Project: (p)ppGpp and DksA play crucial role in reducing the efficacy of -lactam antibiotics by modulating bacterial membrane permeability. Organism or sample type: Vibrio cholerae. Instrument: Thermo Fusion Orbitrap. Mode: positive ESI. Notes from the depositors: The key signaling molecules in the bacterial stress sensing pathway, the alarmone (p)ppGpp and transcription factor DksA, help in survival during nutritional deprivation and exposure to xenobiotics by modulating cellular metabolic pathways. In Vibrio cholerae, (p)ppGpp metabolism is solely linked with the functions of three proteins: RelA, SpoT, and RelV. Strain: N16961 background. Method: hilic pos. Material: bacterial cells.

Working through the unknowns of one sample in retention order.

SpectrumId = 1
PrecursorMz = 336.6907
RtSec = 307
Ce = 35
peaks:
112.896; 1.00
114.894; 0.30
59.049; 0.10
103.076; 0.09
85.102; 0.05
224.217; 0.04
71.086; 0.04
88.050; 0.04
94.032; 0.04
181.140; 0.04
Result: Reads as inorganic or metal-containing ion. Confidence 0.80.

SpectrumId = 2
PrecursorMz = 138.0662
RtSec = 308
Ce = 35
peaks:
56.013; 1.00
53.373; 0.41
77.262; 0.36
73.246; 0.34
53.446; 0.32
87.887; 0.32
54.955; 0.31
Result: Likely formula C6H7N3O ([M+H]+, ion C6H8N3O+). Some main peaks are unassigned, so the spectrum may be mixed.

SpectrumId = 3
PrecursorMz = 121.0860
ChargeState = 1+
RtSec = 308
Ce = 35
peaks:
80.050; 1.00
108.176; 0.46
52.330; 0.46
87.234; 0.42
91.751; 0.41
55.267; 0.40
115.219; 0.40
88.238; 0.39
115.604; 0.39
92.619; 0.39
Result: Ion formula probably C5H13O3+. A better scan would help confirm this. Some main peaks are unassigned, so the spectrum may be mixed.

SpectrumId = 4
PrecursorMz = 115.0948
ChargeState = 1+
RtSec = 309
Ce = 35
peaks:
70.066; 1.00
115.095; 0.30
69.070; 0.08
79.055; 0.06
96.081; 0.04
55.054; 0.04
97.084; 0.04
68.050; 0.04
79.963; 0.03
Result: Tentatively Caprolactam, OC1=NCCCCC1 (C6H11NO, [M+H]+). The selected precursor is its M+1 isotope peak. Confidence 0.67. The spectrum may be mixed.

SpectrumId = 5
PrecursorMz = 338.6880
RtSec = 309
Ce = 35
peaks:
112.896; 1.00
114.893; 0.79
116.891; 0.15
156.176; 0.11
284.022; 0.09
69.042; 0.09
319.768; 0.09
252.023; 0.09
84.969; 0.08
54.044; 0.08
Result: Reads as inorganic or metal-containing ion. A better scan would help confirm this. Confidence 0.78.

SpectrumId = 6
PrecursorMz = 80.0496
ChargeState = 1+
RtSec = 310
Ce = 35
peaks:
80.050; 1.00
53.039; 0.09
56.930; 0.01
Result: Composition C5H6N+; not identified further. A better scan would help confirm this. Confidence 0.97.
Peak formulas, by exact mass: 53.039: C4H5+ loss of HCN; 80.050: C5H6N+ (precursor)

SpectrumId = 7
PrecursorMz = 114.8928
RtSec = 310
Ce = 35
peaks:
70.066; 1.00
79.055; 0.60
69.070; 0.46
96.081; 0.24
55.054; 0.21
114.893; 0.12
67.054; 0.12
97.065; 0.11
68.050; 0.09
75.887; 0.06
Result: No formula scored well. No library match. The spectrum may be mixed.

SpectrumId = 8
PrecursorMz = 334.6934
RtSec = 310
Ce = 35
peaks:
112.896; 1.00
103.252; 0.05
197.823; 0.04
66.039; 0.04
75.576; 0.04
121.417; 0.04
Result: Reads as inorganic or metal-containing ion. A better scan would help confirm this. Confidence 0.78.
